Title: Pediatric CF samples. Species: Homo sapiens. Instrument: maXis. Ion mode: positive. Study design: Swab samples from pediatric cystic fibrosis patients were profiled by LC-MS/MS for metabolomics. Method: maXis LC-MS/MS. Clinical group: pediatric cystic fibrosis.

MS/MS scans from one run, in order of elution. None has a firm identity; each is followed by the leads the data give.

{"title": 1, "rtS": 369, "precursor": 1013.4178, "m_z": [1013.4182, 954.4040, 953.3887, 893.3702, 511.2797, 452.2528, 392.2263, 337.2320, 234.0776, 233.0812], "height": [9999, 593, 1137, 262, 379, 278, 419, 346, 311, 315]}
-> Ion formula probably C46H70NaO23+. A better scan would help confirm this.

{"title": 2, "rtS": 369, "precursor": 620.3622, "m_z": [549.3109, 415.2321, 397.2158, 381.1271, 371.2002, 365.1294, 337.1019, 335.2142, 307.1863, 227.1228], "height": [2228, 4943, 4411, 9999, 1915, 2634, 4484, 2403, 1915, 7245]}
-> Ion formula probably C30H54NO12+. A better scan would help confirm this.

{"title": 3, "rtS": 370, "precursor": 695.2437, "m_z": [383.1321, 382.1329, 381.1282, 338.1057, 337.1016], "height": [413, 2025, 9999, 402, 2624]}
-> Ranked ion formulas (unconfirmed): C35H39N2O13+ 0.09. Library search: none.

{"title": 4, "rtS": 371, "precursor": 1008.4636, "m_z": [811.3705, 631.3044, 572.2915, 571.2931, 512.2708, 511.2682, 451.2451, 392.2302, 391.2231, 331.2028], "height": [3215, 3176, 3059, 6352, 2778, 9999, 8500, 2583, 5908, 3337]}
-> Ion formula probably C46H74NO23+. This ion alone may not settle the call. (p = 0.69).
Annotated peaks: 811.3705 = C40H59O17+ (C6H15NO6 lost) | 572.2915 = C24H46NO14+ | 571.2931 = C25H47O14+ | 511.2682 = C30H39O7+ | 451.2451 = C28H35O5+

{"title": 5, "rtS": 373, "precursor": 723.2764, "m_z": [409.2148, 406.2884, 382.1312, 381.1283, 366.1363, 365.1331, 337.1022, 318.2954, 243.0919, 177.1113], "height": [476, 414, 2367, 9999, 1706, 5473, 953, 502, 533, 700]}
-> Ion formula probably C40H44NaO11+. A better scan would help confirm this. (p = 0.77).
Annotated peaks: 409.2148 = C29H29O2+ | 337.1022 = C18H18NaO5+

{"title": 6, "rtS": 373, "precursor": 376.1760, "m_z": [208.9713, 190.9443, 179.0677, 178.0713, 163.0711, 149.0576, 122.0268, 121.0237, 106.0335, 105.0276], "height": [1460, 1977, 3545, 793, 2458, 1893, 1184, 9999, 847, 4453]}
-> Ion formula probably C20H26NO6+. A better scan would help confirm this. Much of the strong signal is not assigned to this ion.

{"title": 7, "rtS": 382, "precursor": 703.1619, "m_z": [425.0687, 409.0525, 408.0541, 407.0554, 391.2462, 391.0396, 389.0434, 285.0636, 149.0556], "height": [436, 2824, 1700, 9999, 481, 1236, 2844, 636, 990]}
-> Ranked ion formulas (unconfirmed): C28H35N2O17S+ 0.49. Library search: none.

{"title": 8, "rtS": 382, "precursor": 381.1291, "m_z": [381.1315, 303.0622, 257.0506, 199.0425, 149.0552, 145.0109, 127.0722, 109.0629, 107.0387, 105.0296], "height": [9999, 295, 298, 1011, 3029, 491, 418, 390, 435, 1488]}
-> Ion formula probably C20H22NaO6+.

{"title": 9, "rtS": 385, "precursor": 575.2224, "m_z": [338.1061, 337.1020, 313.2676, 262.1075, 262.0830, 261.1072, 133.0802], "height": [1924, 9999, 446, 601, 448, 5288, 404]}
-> Ion formula probably C31H36NaO9+. (p = 0.60).
Annotated peaks: 337.1020 = C18H18NaO5+

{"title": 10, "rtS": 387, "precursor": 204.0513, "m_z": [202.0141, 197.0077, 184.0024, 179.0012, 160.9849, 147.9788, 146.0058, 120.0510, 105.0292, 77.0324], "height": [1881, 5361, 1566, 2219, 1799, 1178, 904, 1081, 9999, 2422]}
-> Likely calcium adduct ion: CaC4H15NO4Na+. (p = 0.52)

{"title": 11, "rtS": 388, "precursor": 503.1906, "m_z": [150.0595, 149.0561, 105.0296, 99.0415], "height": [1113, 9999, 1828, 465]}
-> Ion formula probably C26H31O10+. A better scan would help confirm this. Much of the strong signal is not assigned to this ion.

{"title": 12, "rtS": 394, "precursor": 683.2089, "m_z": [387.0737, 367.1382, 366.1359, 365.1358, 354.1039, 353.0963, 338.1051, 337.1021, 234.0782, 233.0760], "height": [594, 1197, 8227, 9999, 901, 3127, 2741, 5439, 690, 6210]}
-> Ion formula probably C36H36NaO12+. This ion alone may not settle the call. (p = 0.74).
Annotated peaks: 337.1021 = C18H18NaO5+

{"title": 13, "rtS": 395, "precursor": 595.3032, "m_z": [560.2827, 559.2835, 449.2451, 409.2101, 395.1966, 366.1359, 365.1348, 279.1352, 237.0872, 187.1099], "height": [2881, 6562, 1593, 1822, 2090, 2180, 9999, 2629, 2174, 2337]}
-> Ion formula probably C38H43O6+. A better scan would help confirm this.

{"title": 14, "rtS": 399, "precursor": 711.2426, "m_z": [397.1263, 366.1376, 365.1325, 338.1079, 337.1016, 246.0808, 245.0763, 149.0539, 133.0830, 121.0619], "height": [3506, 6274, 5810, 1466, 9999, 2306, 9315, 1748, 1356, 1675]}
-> Ion formula probably C38H40NaO12+. A better scan would help confirm this. (p = 0.70).
Annotated peaks: 365.1325 = C29H17+ | 121.0619 = C6H10NaO+

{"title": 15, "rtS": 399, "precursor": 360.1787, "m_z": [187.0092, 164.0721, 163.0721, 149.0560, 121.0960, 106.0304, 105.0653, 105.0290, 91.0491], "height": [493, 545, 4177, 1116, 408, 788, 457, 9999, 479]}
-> Ion formula C20H26NO5+; adduct and structure open. A better scan would help confirm this. Much of the strong signal is not assigned to this ion.

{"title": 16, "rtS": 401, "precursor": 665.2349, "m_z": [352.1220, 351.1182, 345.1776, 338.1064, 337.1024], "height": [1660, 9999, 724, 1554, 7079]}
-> Ranked ion formulas (unconfirmed): C25H42N2NaO17+ 0.08. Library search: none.

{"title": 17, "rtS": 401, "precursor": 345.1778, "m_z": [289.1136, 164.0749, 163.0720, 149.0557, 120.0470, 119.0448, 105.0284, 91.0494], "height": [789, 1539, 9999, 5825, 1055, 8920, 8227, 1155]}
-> Ion formula probably C19H25N2O4+. (p = 0.74).
Annotated peaks: 149.0557 = C4H9N2O4+ (C15H16 lost) | 119.0448 = C3H7N2O3+ | 105.0284 = C2H5N2O3+ | 91.0494 = C2H7N2O2+

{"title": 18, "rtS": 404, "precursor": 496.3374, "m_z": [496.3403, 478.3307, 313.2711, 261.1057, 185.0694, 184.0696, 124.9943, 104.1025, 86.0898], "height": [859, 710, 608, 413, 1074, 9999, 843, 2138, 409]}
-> Ion formula C24H51NO7P+; adduct and structure open.

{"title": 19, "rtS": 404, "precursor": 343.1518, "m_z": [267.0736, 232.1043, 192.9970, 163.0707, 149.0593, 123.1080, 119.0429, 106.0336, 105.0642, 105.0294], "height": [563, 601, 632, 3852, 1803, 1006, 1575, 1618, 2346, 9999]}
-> Ion formula probably C20H23O5+. Much of the strong signal is not assigned to this ion.

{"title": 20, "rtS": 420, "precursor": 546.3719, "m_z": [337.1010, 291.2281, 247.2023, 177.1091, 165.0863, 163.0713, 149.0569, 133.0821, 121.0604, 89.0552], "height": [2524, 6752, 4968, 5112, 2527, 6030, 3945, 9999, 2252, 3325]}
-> Formula: undetermined. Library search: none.

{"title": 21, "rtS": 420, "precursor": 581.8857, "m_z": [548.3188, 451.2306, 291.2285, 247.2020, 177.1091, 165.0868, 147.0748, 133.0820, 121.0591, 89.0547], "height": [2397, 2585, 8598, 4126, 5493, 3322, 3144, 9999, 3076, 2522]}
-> Formula: undetermined. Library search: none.

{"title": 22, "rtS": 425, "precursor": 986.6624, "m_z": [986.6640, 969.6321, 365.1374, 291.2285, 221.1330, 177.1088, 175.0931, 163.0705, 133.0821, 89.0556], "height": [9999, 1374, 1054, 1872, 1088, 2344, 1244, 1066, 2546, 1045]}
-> Ion formula probably C49H96NO18+. A better scan would help confirm this.

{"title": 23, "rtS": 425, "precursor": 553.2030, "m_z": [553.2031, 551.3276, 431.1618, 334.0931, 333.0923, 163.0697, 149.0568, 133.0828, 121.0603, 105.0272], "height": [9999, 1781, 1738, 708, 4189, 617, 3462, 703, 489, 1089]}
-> Ion formula probably C28H34NaO10+. A better scan would help confirm this. (p = 0.78).
Annotated peaks: 553.2031 = precursor | 333.0923 = C15H18NaO7+ | 149.0568 = C7H10NaO2+

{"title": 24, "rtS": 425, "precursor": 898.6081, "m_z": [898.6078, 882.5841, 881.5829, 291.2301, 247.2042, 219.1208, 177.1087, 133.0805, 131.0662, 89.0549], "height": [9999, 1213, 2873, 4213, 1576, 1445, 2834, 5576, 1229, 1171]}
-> Ion formula probably C45H88NO16+. A better scan would help confirm this.

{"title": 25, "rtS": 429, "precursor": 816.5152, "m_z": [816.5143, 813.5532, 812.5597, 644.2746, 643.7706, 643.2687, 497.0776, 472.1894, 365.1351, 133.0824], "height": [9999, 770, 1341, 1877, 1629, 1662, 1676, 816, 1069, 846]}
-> Ion formula probably C46H75NO9P+. A better scan would help confirm this.

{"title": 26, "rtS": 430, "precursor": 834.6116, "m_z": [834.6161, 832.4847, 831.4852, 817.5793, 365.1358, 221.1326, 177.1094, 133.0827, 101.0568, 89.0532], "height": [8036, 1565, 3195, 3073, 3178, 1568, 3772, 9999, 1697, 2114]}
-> Ion formula probably C41H88NO15+. A better scan would help confirm this. Much of the strong signal is not assigned to this ion.

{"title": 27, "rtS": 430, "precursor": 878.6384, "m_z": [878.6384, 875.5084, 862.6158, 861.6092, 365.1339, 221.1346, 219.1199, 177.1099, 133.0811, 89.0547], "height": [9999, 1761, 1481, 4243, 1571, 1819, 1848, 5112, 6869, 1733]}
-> Ion formula probably C43H92NO16+.

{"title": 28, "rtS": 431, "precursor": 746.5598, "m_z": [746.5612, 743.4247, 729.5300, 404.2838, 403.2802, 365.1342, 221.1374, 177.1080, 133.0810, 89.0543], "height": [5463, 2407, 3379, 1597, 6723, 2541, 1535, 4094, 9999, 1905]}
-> Ion formula probably C37H80NO13+. A better scan would help confirm this. Much of the strong signal is not assigned to this ion.

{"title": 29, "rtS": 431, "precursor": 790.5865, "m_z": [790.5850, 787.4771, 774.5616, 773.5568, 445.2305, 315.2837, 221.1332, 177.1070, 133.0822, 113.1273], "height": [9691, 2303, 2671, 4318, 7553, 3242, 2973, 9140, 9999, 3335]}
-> Ion formula probably C39H84NO14+. A better scan would help confirm this. Much of the strong signal is not assigned to this ion.

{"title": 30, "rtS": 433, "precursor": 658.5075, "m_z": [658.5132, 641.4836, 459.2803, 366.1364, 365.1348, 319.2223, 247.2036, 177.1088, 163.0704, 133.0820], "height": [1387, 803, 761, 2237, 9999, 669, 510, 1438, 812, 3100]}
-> Ion formula C33H72NO11+; adduct and structure open. A better scan would help confirm this. Much of the strong signal is not assigned to this ion.
